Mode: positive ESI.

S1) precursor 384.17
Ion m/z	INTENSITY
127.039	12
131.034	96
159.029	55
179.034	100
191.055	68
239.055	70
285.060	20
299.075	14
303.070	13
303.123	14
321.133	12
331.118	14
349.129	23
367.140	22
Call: Likely metal adduct ion. A better scan would help confirm this. Retention 4.0 min.

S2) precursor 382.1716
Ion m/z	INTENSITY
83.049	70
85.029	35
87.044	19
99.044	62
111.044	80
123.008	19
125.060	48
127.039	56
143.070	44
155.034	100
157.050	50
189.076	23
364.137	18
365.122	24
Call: By mass alone: 157.050 C7H9O4+, 155.034 C7H7O4+, 143.070 C7H11O3+, 127.039 C6H7O3+, 125.060 C7H9O2+, 111.044 C6H7O2+, 99.044 C5H7O2+, 87.044 C4H7O2+, 85.029 C4H5O2+, 83.049 C5H7O+. No confident formula. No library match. Retention 3.9 min.

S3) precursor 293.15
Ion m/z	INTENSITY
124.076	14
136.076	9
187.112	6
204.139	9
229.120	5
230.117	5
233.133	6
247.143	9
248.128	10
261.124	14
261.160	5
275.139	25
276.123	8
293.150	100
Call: By mass alone: 136.076 C8H10NO+, 124.076 C7H10NO+. Often a marker: 136.076 (tyrosine immonium); isomers are possible. No confident formula. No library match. Retention 4.0 min.

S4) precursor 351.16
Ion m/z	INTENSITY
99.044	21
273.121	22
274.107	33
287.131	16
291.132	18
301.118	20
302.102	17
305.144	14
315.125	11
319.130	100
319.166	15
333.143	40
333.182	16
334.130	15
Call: By mass alone: 99.044 C5H7O2+. No confident formula. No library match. Retention 3.9 min.

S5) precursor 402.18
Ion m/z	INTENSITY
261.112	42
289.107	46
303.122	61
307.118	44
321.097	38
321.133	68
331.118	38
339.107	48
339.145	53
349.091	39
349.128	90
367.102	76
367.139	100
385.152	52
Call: Reads as calcium adduct ion (CaC17H32NO7+). Retention 3.9 min.

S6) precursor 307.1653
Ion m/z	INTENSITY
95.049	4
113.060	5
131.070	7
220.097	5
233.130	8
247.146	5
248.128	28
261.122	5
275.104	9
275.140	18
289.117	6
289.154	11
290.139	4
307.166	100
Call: By mass alone: 131.070 C6H11O3+, 113.060 C6H9O2+, 95.049 C6H7O+. No confident formula. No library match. Retention 3.9 min.

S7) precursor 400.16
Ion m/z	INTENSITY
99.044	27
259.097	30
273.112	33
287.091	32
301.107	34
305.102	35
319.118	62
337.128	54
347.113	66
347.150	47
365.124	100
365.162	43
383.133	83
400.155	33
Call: By mass alone: 99.044 C5H7O2+. No confident formula. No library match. Retention 3.9 min.

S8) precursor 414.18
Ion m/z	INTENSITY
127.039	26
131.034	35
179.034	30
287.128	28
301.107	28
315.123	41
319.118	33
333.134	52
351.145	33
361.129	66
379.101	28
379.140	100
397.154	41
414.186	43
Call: Likely metal adduct ion. A better scan would help confirm this. Retention 4.1 min.

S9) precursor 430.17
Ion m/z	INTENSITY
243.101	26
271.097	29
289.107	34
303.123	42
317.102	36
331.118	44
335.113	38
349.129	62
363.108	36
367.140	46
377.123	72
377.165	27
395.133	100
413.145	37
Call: No confident formula. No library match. Retention 4.0 min.

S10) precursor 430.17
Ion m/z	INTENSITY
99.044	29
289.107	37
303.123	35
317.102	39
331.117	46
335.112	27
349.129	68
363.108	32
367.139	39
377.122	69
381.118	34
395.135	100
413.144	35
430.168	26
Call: By mass alone: 99.044 C5H7O2+. No confident formula. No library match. Retention 3.9 min.

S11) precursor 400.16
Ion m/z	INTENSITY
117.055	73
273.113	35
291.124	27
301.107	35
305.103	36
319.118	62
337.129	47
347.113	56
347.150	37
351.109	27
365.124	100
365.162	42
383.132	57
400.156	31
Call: By mass alone: 117.055 C5H9O3+. No confident formula. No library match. Retention 4.0 min.

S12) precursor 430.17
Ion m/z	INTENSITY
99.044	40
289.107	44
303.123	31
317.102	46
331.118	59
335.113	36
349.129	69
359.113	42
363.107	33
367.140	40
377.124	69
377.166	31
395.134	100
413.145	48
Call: By mass alone: 99.044 C5H7O2+. No confident formula. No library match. Retention 3.8 min.

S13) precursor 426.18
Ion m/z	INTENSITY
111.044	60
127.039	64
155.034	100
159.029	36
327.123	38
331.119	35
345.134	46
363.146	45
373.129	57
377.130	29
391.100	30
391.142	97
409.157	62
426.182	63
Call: By mass alone: 159.029 C6H7O5+, 155.034 C7H7O4+, 127.039 C6H7O3+, 111.044 C6H7O2+. No confident formula. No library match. Retention 3.9 min.

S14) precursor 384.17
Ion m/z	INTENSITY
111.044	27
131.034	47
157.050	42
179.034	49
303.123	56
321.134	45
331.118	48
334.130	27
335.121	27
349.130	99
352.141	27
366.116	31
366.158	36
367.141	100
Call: By mass alone: 157.050 C7H9O4+, 131.034 C5H7O4+, 111.044 C6H7O2+. No confident formula. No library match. Retention 3.9 min.

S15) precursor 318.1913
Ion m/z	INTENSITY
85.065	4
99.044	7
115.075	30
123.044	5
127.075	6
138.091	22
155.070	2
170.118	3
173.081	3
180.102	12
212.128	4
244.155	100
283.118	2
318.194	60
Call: By mass alone: 138.091 C8H12NO+, 127.075 C7H11O2+, 115.075 C6H11O2+, 99.044 C5H7O2+. No confident formula. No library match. Retention 4.1 min.

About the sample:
Source given for the study: environmental samples
Instrument: Q Exactive
Preparation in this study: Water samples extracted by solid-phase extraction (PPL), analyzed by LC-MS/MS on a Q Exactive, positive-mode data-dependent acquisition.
Extract: solid-phase extraction (PPL)
Setting: coral reef, Moorea
Material: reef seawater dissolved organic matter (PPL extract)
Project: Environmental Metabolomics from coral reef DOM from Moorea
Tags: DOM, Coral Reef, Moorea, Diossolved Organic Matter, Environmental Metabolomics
